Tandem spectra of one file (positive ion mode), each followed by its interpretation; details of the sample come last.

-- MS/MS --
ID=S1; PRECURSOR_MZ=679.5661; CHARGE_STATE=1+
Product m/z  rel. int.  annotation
55.0548  161  C4H7+
57.0705  174  C4H9+
67.0548  524  C5H7+
69.0704  511  C5H9+
79.0547  286  C6H7+
81.0703  772  C6H9+
83.0859  464  C6H11+
91.0546  276  C7H7+
93.0702  449  C7H9+
95.0858  1000  C7H11+
97.1014  346  C7H13+
105.0699  234  C8H9+
107.0857  335  C8H11+
109.1013  485  C8H13+
117.0700  202  C9H9+
119.0855  263  C9H11+
121.1012  550  C9H13+
123.1168  173  C9H15+
131.0854  378  C10H11+
133.1011  258  C10H13+
135.1167  480  C10H15+
145.1010  145  C11H13+
149.1323  232  C11H17+
159.1168  229  C12H15+
171.1165  160  C13H15+
265.2520  145
341.2826  138
679.5667  164  C45H75O4+ (precursor)
Assignment: C45H75O4+; most likely C45H76O5 as [M+H-H2O]+. No structure assigned. Retention 20.1 min. CE 30.

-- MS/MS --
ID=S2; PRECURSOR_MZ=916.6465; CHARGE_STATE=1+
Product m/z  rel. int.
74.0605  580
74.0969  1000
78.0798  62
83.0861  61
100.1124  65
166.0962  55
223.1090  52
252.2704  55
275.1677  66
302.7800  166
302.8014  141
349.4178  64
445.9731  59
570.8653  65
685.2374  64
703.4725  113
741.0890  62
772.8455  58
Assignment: Formula: undetermined. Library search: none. The spectrum may be mixed. Retention 20.1 min. CE 30.

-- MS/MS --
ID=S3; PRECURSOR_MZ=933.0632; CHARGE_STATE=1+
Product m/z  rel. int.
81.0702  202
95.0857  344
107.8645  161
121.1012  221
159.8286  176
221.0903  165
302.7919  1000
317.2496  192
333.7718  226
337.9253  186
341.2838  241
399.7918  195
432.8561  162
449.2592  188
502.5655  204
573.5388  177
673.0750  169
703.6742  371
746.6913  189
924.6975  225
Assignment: Formula: undetermined. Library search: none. Retention 20.1 min. CE 30.

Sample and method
Mass spectrometer: Thermo Q Exactive HF-X Orbitrap
Sample: run type: pooled QC; method: data-dependent MS2, positive mode; material: Hep3B Cells; chromatography: Reversed phase; Thermo Accucore C30 (150 x 2.1mm,2.6um)
Project: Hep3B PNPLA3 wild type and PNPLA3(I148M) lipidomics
